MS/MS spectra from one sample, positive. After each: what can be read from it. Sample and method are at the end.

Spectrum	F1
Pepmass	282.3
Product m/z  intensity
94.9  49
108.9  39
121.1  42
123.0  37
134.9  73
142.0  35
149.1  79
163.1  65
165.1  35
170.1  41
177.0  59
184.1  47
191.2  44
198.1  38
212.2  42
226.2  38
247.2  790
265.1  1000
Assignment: Ion formula probably C18H36NO+. The call may need more than this one scan. Elutes at 105.0 min. Collision energy 35.

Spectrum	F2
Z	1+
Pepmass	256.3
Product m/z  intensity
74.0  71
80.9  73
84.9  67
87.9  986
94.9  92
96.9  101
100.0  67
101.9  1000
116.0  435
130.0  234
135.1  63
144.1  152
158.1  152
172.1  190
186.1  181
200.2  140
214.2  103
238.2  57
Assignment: Ion formula probably C16H34NO+. The call may need more than this one scan. Elutes at 104.5 min. Collision energy 35.

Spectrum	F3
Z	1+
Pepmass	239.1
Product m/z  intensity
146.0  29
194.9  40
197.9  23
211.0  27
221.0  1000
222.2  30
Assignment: Ion formula probably C14H11N2O2+. The call may need more than this one scan. Elutes at 105.3 min. Collision energy 35.

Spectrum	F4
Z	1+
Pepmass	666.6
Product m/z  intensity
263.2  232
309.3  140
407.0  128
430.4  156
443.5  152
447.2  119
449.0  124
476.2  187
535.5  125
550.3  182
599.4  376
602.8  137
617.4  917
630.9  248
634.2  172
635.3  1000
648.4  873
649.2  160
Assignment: Ion formula probably C41H80NO5+. The call may need more than this one scan. Elutes at 104.6 min. Collision energy 35.

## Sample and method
Listed for the study as a whole: Daucus carota, Capsicum annuum, Malus pumila, Brassica oleracea var. italica
Mass spectrometer: LTQ-FT (Thermo Fisher Scientific)
Run details: tissue: peeled bulb; organism: Allium cepa; isolate: KDRI2022_SE62_KP012
Project: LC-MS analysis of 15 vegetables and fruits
